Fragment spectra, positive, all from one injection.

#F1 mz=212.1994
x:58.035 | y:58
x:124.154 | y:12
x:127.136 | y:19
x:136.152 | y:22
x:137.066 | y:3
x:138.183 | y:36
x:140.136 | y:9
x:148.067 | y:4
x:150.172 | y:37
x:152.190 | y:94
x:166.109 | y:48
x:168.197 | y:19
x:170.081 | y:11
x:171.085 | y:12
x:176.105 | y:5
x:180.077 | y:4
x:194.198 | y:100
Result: Best ion formula, uncertain: C13H26NO+. Some main peaks are unassigned, so the spectrum may be mixed. tR 81.3 min.

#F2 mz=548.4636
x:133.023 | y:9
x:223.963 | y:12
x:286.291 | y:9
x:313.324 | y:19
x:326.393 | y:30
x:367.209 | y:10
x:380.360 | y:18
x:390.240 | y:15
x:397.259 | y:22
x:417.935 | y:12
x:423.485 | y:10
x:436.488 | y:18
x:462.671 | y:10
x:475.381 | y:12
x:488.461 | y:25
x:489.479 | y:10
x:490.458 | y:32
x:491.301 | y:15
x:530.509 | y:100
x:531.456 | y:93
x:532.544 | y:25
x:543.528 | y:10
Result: Best ion formula, uncertain: C34H62NO4+. A better scan would help confirm this. tR 81.3 min.

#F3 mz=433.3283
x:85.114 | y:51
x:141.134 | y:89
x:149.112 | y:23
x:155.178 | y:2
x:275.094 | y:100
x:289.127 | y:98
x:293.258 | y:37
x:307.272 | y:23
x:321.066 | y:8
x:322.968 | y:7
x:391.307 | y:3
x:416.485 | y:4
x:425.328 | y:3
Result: The ion is C27H45O4+. A better scan would help confirm this. Some main peaks are unassigned, so the spectrum may be mixed. tR 81.3 min.

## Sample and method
Species: Homo sapiens
MS platform: LTQ Orbitrap Velos
Time: 48 h
Treatment: icMERS-CoV infection
Material: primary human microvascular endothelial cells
Extract: MPLEx chloroform phase (lipids)
Method: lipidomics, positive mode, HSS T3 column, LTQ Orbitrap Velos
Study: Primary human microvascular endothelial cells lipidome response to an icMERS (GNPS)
